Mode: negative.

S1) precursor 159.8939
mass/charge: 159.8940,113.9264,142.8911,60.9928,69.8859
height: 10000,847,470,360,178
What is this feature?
Reads as inorganic or metal-containing ion. Estimated probability 0.65. tR 383 s. Collision energy 40.

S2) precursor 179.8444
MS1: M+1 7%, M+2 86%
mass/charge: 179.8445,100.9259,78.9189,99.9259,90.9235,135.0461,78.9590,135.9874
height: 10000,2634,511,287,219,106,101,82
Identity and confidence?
Reads as inorganic or metal-containing ion. Estimated probability 0.80. tR 384 s. Collision energy 40.

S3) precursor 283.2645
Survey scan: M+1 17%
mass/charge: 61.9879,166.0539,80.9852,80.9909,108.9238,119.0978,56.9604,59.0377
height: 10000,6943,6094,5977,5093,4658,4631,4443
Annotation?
Tentative composition C18H35O2-. Much of the strong signal is not assigned to this ion. tR 384 s. Collision energy 40.

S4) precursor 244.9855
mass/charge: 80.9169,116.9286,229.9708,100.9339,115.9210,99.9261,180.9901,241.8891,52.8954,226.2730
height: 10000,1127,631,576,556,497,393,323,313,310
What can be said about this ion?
Reads as inorganic or metal-containing ion. Estimated probability 0.80. tR 384 s. Collision energy 40.

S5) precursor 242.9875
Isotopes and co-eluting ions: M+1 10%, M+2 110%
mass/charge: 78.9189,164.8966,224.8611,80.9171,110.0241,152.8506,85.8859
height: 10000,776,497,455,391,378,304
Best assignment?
C6H12BrO5-; most likely C5H11BrO3 as [M+HCOO]-. No structure assigned. Estimated probability 0.71. tR 384 s. Collision energy 40.
Ranked candidates for C5H11BrO3 [M+HCOO]-: 2-(bromomethyl)-2-(hydroxymethyl)propane-1,3-diol, OCC(CO)(CO)CBr (0.13); 1-bromopentane-2,3,4-triol, CC(O)C(O)C(O)CBr (0.03); something else (0.84)
Peak assignments: 78.9189 Br-

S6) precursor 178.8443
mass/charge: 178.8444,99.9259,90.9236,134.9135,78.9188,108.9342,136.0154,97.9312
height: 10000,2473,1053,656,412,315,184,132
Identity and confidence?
Reads as inorganic or metal-containing ion. Estimated probability 0.80. tR 385 s. Collision energy 40.

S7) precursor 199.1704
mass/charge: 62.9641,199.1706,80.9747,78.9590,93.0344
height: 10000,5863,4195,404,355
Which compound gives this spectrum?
C12H23O2-; most likely C12H24O2 as [M-H]-. No structure assigned. The spectrum may be mixed. tR 385 s. Collision energy 40.

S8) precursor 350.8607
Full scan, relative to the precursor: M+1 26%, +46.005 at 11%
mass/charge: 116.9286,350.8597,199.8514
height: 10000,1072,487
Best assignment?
Reads as inorganic or metal-containing ion. Estimated probability 0.65. tR 385 s. Collision energy 40.

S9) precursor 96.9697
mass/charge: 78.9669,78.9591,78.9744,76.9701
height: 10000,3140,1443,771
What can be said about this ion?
Reads as inorganic or metal-containing ion. Estimated probability 0.80. tR 386 s. Collision energy 40.

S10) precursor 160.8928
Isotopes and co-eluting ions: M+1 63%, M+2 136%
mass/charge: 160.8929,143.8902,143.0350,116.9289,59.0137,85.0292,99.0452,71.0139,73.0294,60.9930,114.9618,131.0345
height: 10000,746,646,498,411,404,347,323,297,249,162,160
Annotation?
No confident formula. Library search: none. tR 386 s. Collision energy 40.

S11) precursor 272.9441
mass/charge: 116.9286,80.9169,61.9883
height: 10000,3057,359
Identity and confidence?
Reads as inorganic or metal-containing ion. Estimated probability 0.80. The spectrum may be mixed. tR 387 s. Collision energy 40.

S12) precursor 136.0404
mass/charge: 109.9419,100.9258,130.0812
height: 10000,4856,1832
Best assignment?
Tentative composition C7H6NO2-. The spectrum may be mixed. tR 387 s. Collision energy 40.

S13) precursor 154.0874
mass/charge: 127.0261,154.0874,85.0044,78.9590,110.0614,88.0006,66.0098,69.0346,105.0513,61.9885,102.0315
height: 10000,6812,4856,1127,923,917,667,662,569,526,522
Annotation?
No confident formula. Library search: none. The spectrum may be mixed. tR 387 s. Collision energy 40.

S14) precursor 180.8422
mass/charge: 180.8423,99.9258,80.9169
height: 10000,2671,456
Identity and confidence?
Reads as inorganic or metal-containing ion. Estimated probability 0.80. tR 387 s. Collision energy 40.

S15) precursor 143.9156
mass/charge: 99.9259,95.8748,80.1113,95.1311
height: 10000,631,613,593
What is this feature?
Reads as inorganic or metal-containing ion. Estimated probability 0.65. tR 388 s. Collision energy 40.

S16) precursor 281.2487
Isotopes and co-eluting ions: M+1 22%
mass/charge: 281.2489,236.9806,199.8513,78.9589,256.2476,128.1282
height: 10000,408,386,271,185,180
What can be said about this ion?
Tentative composition C18H33O2-. tR 389 s. Collision energy 40.

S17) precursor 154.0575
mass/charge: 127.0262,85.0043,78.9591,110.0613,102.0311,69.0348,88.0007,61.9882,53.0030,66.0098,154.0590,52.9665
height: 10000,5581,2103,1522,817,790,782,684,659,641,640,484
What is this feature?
No confident formula. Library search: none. The spectrum may be mixed. tR 389 s. Collision energy 40.

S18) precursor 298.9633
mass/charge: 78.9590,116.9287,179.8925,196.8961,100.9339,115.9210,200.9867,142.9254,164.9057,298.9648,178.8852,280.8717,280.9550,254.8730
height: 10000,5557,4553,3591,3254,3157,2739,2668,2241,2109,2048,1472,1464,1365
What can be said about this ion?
Reads as inorganic or metal-containing ion. Estimated probability 0.80. tR 389 s. Collision energy 40.

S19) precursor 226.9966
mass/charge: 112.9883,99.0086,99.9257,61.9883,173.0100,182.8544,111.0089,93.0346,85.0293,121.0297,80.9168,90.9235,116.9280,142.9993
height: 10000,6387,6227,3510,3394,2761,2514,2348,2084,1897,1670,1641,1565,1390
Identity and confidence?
Tentative composition C6H8ClO7-. This scan alone may not settle the call. Estimated probability 0.79. The spectrum may be mixed. tR 389 s. Collision energy 40.
Peak assignments: 85.0293 C4H5O2-; 99.0086 C4H3O3-; 111.0089 C5H3O3-; 112.9883 C4HO4-; 142.9993 C5H3O5-; 173.0100 C6H5O6-

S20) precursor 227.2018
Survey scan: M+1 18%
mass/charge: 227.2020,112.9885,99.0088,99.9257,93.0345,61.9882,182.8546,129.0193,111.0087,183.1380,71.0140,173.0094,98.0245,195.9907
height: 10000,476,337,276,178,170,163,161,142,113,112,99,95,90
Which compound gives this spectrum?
The ion is C14H27O2-. This scan alone may not settle the call. tR 389 s. Collision energy 40.

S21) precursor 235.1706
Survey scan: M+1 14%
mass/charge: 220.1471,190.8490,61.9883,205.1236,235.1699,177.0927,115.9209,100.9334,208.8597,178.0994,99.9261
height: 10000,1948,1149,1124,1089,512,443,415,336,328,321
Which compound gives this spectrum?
Tentative composition C15H23O2-. This spectrum alone may not be enough to confirm it. Estimated probability 0.78. tR 390 s. Collision energy 40.
Peak assignments: 177.0927 C11H13O2-; 205.1236 C13H17O2-; 220.1471 C14H20O2-•; 235.1699 C15H23O2- precursor

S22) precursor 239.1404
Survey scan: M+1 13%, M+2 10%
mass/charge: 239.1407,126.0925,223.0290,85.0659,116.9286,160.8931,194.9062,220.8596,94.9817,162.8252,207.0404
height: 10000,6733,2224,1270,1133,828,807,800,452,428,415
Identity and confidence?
Tentative composition C12H19N2O3-. Estimated probability 0.62. tR 390 s. Collision energy 40.
Peak assignments: 85.0659 C5H9O-; 126.0925 C7H12NO-; 239.1407 C12H19N2O3- precursor

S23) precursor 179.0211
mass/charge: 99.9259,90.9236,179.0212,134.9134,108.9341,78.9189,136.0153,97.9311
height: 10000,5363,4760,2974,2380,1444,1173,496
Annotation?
Reads as inorganic or metal-containing ion. Estimated probability 0.80. The spectrum may be mixed. tR 390 s. Collision energy 40.

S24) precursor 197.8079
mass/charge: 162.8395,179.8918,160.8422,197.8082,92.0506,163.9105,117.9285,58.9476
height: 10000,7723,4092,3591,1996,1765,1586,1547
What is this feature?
Reads as inorganic or metal-containing ion. Estimated probability 0.65. tR 390 s. Collision energy 40.

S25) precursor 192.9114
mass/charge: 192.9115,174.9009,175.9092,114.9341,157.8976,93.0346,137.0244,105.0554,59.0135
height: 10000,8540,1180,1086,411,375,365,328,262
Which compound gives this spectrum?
Reads as inorganic or metal-containing ion. Estimated probability 0.80. tR 390 s. Collision energy 40.

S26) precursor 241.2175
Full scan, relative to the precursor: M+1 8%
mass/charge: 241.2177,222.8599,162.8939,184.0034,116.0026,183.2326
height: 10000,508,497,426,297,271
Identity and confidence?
Tentative composition C15H29O2-. tR 390 s. Collision energy 40.

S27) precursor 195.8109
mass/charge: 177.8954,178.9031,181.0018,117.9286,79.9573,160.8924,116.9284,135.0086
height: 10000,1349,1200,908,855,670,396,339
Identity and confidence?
Reads as inorganic or metal-containing ion. Estimated probability 0.80. The spectrum may be mixed. tR 391 s. Collision energy 40.

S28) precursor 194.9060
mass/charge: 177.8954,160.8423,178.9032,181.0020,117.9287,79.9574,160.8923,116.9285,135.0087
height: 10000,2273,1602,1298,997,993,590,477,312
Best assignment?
Reads as inorganic or metal-containing ion. Estimated probability 0.80. tR 391 s. Collision energy 40.

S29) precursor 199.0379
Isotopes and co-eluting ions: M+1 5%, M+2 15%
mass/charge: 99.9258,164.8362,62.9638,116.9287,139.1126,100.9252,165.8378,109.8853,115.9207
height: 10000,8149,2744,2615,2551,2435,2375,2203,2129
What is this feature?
The ion is C5H12O6P-. This scan alone may not settle the call. Much of the strong signal is not assigned to this ion. tR 391 s. Collision energy 40.

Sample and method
Instrument: Thermo Q Exactive HF-X Orbitrap
Study design: Mice were infected intraperitoneally with Escherichia coli and serum was collected 48 hours later to study changes in microbial metabolites. Infected mice are compared with uninfected controls by non-targeted metabolomics.
Sample: run type: pooled QC; method: negative ion data-dependent MS/MS; material: Blood (serum); chromatography: HILIC; SeQuant ZIC- pHILIC (150 x 2.1mm,5um)
Title: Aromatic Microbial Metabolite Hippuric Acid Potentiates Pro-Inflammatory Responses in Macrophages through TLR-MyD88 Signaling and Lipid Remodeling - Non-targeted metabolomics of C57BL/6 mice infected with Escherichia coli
